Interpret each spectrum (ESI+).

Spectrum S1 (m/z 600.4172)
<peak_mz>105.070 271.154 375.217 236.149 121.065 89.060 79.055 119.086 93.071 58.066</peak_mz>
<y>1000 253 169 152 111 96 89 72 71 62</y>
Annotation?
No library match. No confident formula. Low-mass fragments fit 121.065 C8H9O+, 119.086 C9H11+, 105.070 C8H9+, 93.071 C7H9+, 89.060 C4H9O2+. Collision energy 27.5.

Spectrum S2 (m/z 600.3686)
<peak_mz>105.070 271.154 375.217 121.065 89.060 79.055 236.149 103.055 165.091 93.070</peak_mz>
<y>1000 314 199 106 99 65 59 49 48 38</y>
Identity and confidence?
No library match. Formula candidates: C38H50NO5+ (97% of fragment height). If C38H50NO5+: peaks explained: 375.217 C22H31O5+, 271.154 C14H23O5+, 236.149 C10H22NO5+, 165.091 C10H13O2+, 121.065 C8H9O+, 105.070 C8H9+, 103.055 C8H7+, 79.055 C6H7+. Collision energy 27.5.

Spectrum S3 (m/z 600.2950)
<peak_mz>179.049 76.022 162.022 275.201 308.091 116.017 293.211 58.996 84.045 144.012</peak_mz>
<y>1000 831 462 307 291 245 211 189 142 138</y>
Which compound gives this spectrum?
Best ion formula, uncertain: C28H46N3O9S+. Class: Carboxylic acids and derivatives. (p = 0.86). Collision energy 27.5.
Peak formulas, by exact mass: 58.996: C2H3S+ | 76.022: C2H6NS+ | 84.045: C4H6NO+ | 116.017: C4H6NOS+ | 144.012: C5H6NO2S+ | 162.022: C5H8NO3S+ | 275.201: C18H27O2+ | 293.211: C18H29O3+ | 308.091: C10H18N3O6S+

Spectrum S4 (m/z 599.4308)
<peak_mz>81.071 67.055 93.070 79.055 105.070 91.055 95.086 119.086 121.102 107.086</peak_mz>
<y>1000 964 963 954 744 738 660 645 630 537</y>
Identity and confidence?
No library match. No confident formula. Low-mass fragments fit 121.102 C9H13+, 119.086 C9H11+, 107.086 C8H11+, 105.070 C8H9+, 95.086 C7H11+, 93.070 C7H9+, 91.055 C7H7+. Commonly read as 91.055 (benzyl or tropylium), though other structures fit. Collision energy 27.5.

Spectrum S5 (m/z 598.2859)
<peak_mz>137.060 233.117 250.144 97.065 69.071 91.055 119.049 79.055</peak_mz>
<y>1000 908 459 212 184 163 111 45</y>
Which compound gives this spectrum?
Best ion formula, uncertain: C29H44NO12+. (p = 0.71). Collision energy 27.5.
Peak formulas, by exact mass: 69.071: C5H9+ | 79.055: C6H7+ | 91.055: C7H7+ | 97.065: C6H9O+ | 119.049: C8H7O+ | 137.060: C8H9O2+ | 233.117: C14H17O3+ | 250.144: C14H20NO3+

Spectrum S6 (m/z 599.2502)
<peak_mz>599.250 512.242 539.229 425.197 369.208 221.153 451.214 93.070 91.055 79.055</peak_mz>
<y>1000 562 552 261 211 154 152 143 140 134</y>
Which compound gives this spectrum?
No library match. Formula candidates: C33H35N4O7+ (87% of fragment height). Precursor loses C2H4O2 to 539.229. Low-mass fragments fit 93.070 C7H9+, 91.055 C7H7+. Commonly read as 91.055 (benzyl or tropylium), though other structures fit. Collision energy 27.5.

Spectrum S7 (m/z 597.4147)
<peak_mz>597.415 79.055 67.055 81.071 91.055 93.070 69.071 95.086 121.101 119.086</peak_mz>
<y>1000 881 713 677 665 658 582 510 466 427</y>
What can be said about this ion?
Best ion formula, uncertain: C37H57O6+. (p = 0.81). Collision energy 27.5.
Peak formulas, by exact mass: 67.055: C5H7+ | 69.071: C5H9+ | 79.055: C6H7+ | 81.071: C6H9+ | 91.055: C7H7+ | 93.070: C7H9+ | 95.086: C7H11+ | 119.086: C9H11+ | 121.101: C9H13+ | 597.415: C37H57O6+ (precursor)

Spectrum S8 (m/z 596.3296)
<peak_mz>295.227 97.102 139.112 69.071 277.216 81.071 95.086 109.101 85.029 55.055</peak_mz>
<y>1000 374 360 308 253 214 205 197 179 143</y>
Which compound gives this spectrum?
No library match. Formula candidates: C27H50NO13+ (86% of fragment height). Low-mass fragments fit 139.112 C9H15O+, 109.101 C8H13+, 97.102 C7H13+, 95.086 C7H11+, 85.029 C4H5O2+, 81.071 C6H9+. Collision energy 27.5.

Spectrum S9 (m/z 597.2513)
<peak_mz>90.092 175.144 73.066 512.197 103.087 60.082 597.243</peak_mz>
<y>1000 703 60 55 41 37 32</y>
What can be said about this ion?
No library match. Formula candidates: C24H41N2O15+ (76% of fragment height). Low-mass fragments fit 90.092 C4H12NO+. Collision energy 27.5.

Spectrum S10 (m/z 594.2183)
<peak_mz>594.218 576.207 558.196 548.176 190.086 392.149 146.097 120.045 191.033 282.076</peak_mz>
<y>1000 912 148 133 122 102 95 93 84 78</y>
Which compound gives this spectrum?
Best ion formula, uncertain: C28H36NO13+. (p = 0.57). Collision energy 27.5.
Peak formulas, by exact mass: 120.045: C7H6NO+ | 146.097: C10H12N+ | 190.086: C11H12NO2+ | 191.033: C10H7O4+ | 282.076: C16H12NO4+ | 548.176: C26H30NO12+ | 576.207: C28H34NO12+ | 594.218: C28H36NO13+ (precursor)

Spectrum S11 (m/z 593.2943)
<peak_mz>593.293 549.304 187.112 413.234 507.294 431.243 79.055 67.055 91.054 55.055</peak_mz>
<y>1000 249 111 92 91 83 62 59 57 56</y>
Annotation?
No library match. No confident formula. Precursor loses C3H2O3 to 507.294, C6H10O5 to 431.243. Low-mass fragments fit 91.054 C7H7+, 79.055 C6H7+. Commonly read as 91.054 (benzyl or tropylium), though other structures fit. Collision energy 27.5.

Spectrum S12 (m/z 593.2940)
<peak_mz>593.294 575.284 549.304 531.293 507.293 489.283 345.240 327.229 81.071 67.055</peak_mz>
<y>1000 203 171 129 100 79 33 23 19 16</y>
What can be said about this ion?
[M+Na]+ of C29H46O11; probably C=C1C(OC2OC(CO)C(O)C(O)C2O)CC2C(C)(C)C(O)CCC2(C)C1CCC(C)=CCOC(=O)CC(=O)O or a near isomer. Class: Prenol lipids. (p = 0.77). Collision energy 27.5.
Chance of each structure for C29H46O11 [M+Na]+: C=C1C(OC2OC(CO)C(O)C(O)C2O)CC2C(C)(C)C(O)CCC2(C)C1CCC(C)=CCOC(=O)CC(=O)O, p=0.28 | C=C1C(OC2OC(COC(=O)CC(=O)O)C(O)C(O)C2O)CC2C(C)(C)C(O)CCC2(C)C1CCC(C)=CCO, p=0.11 | none of these, p=0.61
Peak formulas, by exact mass: 67.055: C5H7+ | 81.071: C6H9+ | 345.240: C20H34NaO3+ | 489.283: C26H42NaO7+ | 507.293: C26H44NaO8+ | 531.293: C28H44NaO8+ | 549.304: C28H46NaO9+ | 575.284: C29H44NaO10+ | 593.294: C29H46NaO11+ (precursor)

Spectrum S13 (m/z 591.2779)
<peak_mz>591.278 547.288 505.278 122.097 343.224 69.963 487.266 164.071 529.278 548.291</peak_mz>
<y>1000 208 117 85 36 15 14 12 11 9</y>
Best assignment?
Likely formula C29H44O11 ([M+Na]+, ion C29H44NaO11+). (p = 0.90). Collision energy 27.5.
Chance of each structure for C29H44O11 [M+Na]+: C=C1CCC2C(C)(COC3OC(COC(=O)CC(=O)O)C(O)C(O)C3O)CCCC2(C)C1CCC1CCOC1=O (in silico), p=0.13 | none of these, p=0.87
Peak formulas, by exact mass: 505.278: C26H42NaO8+ | 529.278: C28H42NaO8+ | 547.288: C28H44NaO9+ | 591.278: C29H44NaO11+ (precursor)

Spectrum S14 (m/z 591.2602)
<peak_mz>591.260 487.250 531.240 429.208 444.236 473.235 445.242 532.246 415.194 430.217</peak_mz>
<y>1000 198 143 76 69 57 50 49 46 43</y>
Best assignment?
Best ion formula, uncertain: C35H35N4O5+. (p = 0.56). Collision energy 27.5.
Chance of each structure for C35H34N4O5 [M+H]+: C=CC1=C(C)C2=NC1=CC1=NC(=Cc3[nH]c(c(=C(O)CC(=O)OC)c3C)=CC3=NC(=C2)C(C)=C3CCC(=O)O)C(C=C)=C1C, p=0.07 | C=Cc1c(C)c2cc3nc(c4c5nc(cc6[nH]c(cc1[nH]2)c(C)c6CC)C(C)=C5C(=O)OC(=O)C4)C1(CC1CC(=O)O)C3C, p=0.05 | none of these, p=0.88
Peak formulas, by exact mass: 429.208: C29H25N4+ | 430.217: C31H28NO+ | 445.242: C32H31NO+• | 473.235: C31H29N4O+ | 531.240: C33H31N4O3+ | 591.260: C35H35N4O5+ (precursor)

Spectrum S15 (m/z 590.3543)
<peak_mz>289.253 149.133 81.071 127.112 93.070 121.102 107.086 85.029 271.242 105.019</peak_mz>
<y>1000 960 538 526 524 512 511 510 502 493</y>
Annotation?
Likely formula C29H48O11 ([M+NH4]+, ion C29H52NO11+). (p = 0.79). Collision energy 27.5.
Peak formulas, by exact mass: 81.071: C6H9+ | 85.029: C4H5O2+ | 93.070: C7H9+ | 105.019: C3H5O4+ | 107.086: C8H11+ | 121.102: C9H13+ | 127.112: C8H15O+ | 149.133: C11H17+ | 271.242: C20H31+ | 289.253: C20H33O+

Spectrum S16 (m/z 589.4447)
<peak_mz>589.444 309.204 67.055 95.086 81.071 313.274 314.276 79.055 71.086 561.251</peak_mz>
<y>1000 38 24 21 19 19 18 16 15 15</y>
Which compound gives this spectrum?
Best ion formula, uncertain: C34H62NaO6+. (p = 0.67). Collision energy 27.5.
Chance of each structure for C34H62O6 [M+Na]+: murisolinone, CCCCCCCCCCCC(O)C1CCC(C(O)CCCCCCCCCCC2CC(CC(C)=O)C(=O)O2)O1, p=0.07 | none of these, p=0.93
Peak formulas, by exact mass: 67.055: C5H7+ | 71.086: C5H11+ | 79.055: C6H7+ | 81.071: C6H9+ | 95.086: C7H11+ | 309.204: C16H30NaO4+ | 313.274: C19H37O3+ | 589.444: C34H62NaO6+ (precursor)

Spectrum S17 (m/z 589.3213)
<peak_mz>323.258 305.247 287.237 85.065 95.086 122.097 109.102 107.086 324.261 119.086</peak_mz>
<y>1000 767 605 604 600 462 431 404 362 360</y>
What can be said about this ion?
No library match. No confident formula. Low-mass fragments fit 122.097 C8H12N+, 119.086 C9H11+, 109.102 C8H13+, 107.086 C8H11+, 95.086 C7H11+, 85.065 C5H9O+. Collision energy 27.5.

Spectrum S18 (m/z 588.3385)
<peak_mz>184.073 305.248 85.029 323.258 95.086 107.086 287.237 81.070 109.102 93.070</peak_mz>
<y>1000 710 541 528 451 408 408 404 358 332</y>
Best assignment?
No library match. No confident formula. Low-mass fragments fit 109.102 C8H13+, 107.086 C8H11+, 95.086 C7H11+, 93.070 C7H9+, 81.070 C6H9+. Collision energy 27.5.

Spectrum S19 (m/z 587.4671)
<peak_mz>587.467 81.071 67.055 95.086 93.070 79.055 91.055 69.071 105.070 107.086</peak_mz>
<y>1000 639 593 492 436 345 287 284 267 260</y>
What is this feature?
Best ion formula, uncertain: C37H63O5+. Collision energy 27.5.
Peak formulas, by exact mass: 67.055: C5H7+ | 69.071: C5H9+ | 79.055: C6H7+ | 81.071: C6H9+ | 91.055: C7H7+ | 93.070: C7H9+ | 95.086: C7H11+ | 105.070: C8H9+ | 107.086: C8H11+ | 587.467: C37H63O5+ (precursor)

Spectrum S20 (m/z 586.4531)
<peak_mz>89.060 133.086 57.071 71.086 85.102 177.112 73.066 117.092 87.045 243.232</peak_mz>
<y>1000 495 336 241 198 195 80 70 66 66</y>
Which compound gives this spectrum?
Tentatively CCCCCCCCCCCOCCOCCOCCOCCOCCOCCOCCOCCOCCO or a related isomer (C29H60O10, [M+NH4]+). Class: Organooxygen compounds. (p = 0.62). Collision energy 27.5.
Chance of each structure for C29H60O10 [M+NH4]+: CCCCCCCCCCCOCCOCCOCCOCCOCCOCCOCCOCCOCCO, p=0.62 | none of these, p=0.38
Peak formulas, by exact mass: 57.071: C4H9+ | 71.086: C5H11+ | 73.066: C4H9O+ | 85.102: C6H13+ | 87.045: C4H7O2+ | 89.060: C4H9O2+ | 117.092: C6H13O2+ | 133.086: C6H13O3+ | 177.112: C8H17O4+ | 243.232: C15H31O2+

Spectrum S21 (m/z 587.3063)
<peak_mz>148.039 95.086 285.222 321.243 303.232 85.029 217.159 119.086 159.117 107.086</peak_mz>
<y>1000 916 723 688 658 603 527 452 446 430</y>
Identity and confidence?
Likely formula C29H46O12 ([M+H]+, ion C29H47O12+). (p = 0.92). Collision energy 27.5.
Peak formulas, by exact mass: 85.029: C4H5O2+ | 95.086: C7H11+ | 107.086: C8H11+ | 119.086: C9H11+ | 159.117: C12H15+ | 217.159: C15H21O+ | 285.222: C20H29O+ | 303.232: C20H31O2+ | 321.243: C20H33O3+

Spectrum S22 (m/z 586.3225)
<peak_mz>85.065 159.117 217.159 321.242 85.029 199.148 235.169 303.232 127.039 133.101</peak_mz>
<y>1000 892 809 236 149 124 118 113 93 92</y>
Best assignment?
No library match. Formula candidates: C29H48NO11+ (92% of fragment height). If right, neutral C29H44O11, [M+NH4]+. If C29H48NO11+: peaks explained: 321.242 C20H33O3+, 235.169 C15H23O2+, 217.159 C15H21O+, 199.148 C15H19+, 159.117 C12H15+, 133.101 C10H13+, 127.039 C6H7O3+, 85.065 C5H9O+, 85.029 C4H5O2+. Collision energy 27.5.

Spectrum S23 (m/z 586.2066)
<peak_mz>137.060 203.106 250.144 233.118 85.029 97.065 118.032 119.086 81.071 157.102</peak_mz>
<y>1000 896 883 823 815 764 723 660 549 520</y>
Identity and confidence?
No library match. No confident formula. Low-mass fragments fit 157.102 C12H13+, 119.086 C9H11+, 97.065 C6H9O+, 85.029 C4H5O2+. Collision energy 27.5.

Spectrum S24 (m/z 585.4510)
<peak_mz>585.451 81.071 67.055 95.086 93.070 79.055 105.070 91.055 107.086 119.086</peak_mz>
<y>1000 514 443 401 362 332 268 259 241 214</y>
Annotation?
Best ion formula, uncertain: C37H61O5+. Collision energy 27.5.
Peak formulas, by exact mass: 67.055: C5H7+ | 79.055: C6H7+ | 81.071: C6H9+ | 91.055: C7H7+ | 93.070: C7H9+ | 95.086: C7H11+ | 105.070: C8H9+ | 107.086: C8H11+ | 119.086: C9H11+ | 585.451: C37H61O5+ (precursor)

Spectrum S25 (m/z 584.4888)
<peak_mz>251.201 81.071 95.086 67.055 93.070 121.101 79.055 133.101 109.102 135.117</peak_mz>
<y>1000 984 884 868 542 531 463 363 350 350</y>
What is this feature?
Likely formula C34H62O6 ([M+NH4]+, ion C34H66NO6+). (p = 0.72). Collision energy 27.5.
Peak formulas, by exact mass: 67.055: C5H7+ | 79.055: C6H7+ | 81.071: C6H9+ | 93.070: C7H9+ | 95.086: C7H11+ | 109.102: C8H13+ | 121.101: C9H13+ | 133.101: C10H13+ | 135.117: C10H15+ | 251.201: C16H27O2+

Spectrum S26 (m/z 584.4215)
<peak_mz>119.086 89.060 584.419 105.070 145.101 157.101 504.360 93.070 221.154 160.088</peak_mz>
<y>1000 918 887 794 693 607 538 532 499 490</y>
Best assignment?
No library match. No confident formula. Low-mass fragments fit 157.101 C12H13+, 145.101 C11H13+, 119.086 C9H11+, 105.070 C8H9+, 93.070 C7H9+, 89.060 C4H9O2+. Commonly read as 89.060 (polyethylene glycol unit), though other structures fit. Collision energy 27.5.

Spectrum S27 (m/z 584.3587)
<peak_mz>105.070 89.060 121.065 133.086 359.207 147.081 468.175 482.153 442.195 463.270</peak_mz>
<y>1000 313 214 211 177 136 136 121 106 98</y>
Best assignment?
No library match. Formula candidates: C34H50NO7+ (75% of fragment height). If C34H50NO7+: fragment formulas: 463.270 C26H39O7+, 359.207 C18H31O7+, 147.081 C10H11O+, 121.065 C8H9O+, 105.070 C8H9+. Collision energy 27.5.

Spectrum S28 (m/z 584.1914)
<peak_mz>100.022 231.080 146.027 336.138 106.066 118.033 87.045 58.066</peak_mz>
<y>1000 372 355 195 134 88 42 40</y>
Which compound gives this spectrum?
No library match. Formula candidates: C25H34N3O11S+ (80% of fragment height). Low-mass fragments fit 106.066 C7H8N+. Collision energy 27.5.

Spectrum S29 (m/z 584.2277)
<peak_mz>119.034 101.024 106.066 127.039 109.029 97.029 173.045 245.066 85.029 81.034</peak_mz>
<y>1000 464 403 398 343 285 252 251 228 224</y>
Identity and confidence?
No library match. Formula candidates: C34H34NO8+ (75% of fragment height); C26H38N3O10S+ (85% of fragment height). If right, neutral C34H33NO8, [M+H]+. If C34H34NO8+: fragments: 245.066 C10H13O7+, 173.045 C7H9O5+, 127.039 C6H7O3+, 119.034 C4H7O4+, 109.029 C6H5O2+, 106.066 C7H8N+, 101.024 C4H5O3+, 97.029 C5H5O2+, 85.029 C4H5O2+, 81.034 C5H5O+. Collision energy 27.5.

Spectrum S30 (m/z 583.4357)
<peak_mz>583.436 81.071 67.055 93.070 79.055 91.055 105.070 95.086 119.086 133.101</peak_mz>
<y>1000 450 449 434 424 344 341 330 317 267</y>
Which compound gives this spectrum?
Best ion formula, uncertain: C37H59O5+. Collision energy 27.5.
Peak formulas, by exact mass: 67.055: C5H7+ | 79.055: C6H7+ | 81.071: C6H9+ | 91.055: C7H7+ | 93.070: C7H9+ | 95.086: C7H11+ | 105.070: C8H9+ | 119.086: C9H11+ | 133.101: C10H13+ | 583.436: C37H59O5+ (precursor)

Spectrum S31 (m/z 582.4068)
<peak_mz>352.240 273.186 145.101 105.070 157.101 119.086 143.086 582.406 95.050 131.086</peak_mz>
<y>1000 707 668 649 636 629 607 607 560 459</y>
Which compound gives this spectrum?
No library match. No confident formula. Low-mass fragments fit 157.101 C12H13+, 145.101 C11H13+, 143.086 C11H11+, 131.086 C10H11+, 119.086 C9H11+, 105.070 C8H9+, 95.050 C6H7O+. Collision energy 27.5.

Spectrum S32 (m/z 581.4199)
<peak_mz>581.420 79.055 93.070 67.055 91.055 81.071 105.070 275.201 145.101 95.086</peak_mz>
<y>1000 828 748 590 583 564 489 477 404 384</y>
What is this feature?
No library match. No confident formula. Low-mass fragments fit 145.101 C11H13+, 105.070 C8H9+, 95.086 C7H11+, 93.070 C7H9+, 91.055 C7H7+, 81.071 C6H9+. Commonly read as 91.055 (benzyl or tropylium), though other structures fit. Collision energy 27.5.

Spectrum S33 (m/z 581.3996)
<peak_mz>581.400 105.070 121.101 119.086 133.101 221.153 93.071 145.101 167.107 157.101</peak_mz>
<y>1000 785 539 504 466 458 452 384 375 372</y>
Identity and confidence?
Likely formula C40H52O3 ([M+H]+, ion C40H53O3+). (p = 0.76). Collision energy 27.5.
Peak formulas, by exact mass: 93.071: C7H9+ | 105.070: C8H9+ | 119.086: C9H11+ | 121.101: C9H13+ | 133.101: C10H13+ | 145.101: C11H13+ | 157.101: C12H13+ | 167.107: C10H15O2+ | 221.153: C14H21O2+ | 581.400: C40H53O3+ (precursor)

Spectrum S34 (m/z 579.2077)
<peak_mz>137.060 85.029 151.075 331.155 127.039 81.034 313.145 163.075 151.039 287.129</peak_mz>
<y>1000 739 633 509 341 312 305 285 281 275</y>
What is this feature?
Best ion formula, uncertain: C28H35O13+. (p = 0.56). Collision energy 27.5.
Peak formulas, by exact mass: 81.034: C5H5O+ | 85.029: C4H5O2+ | 127.039: C6H7O3+ | 137.060: C8H9O2+ | 151.039: C8H7O3+ | 151.075: C9H11O2+ | 163.075: C10H11O2+ | 287.129: C17H19O4+ | 313.145: C19H21O4+ | 331.155: C19H23O5+

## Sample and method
Species named by the depositors: Adiantum capillus-veneris
Mass spectrometer: Q Exactive
Dataset: Reference metabolome of Adiantum capillus-veneris, several tissues, redundant spectra removed
